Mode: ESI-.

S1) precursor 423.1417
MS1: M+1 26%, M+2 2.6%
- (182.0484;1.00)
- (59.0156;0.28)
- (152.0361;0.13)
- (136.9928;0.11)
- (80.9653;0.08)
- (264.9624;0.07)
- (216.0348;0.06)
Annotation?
By mass alone: 59.0156 C2H3O2-. Ranked ion formulas (unconfirmed): C16H27N2O9S- (score 0.48, explains 100%). Elutes at 3.8 min. Collision energy 30.

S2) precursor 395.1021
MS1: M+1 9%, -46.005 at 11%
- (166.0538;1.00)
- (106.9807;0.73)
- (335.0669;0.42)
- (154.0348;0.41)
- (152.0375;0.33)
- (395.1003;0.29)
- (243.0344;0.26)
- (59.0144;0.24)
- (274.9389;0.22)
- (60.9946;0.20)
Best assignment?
By mass alone: 59.0144 C2H3O2-. Ranked ion formulas (unconfirmed): C16H19N4O6S- (score 0.13, explains 87%). Elutes at 3.8 min. Collision energy 30.

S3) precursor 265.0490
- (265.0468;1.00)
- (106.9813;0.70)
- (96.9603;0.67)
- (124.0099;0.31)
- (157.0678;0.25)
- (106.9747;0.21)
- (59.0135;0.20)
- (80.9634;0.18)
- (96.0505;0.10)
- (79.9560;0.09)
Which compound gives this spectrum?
By mass alone: 59.0135 C2H3O2-. Ranked ion formulas (unconfirmed): C8H13N2O6S- (score 0.24, explains 74%). The spectrum may be mixed. Elutes at 3.8 min. Collision energy 30.

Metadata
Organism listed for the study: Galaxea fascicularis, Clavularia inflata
Acquired on: ABI Sciex 6600 TripleTOF
Treatment: control (27 °C)
Material: whole coral holobiont
Time: 72 h
Method: HILIC, negative mode
Sample: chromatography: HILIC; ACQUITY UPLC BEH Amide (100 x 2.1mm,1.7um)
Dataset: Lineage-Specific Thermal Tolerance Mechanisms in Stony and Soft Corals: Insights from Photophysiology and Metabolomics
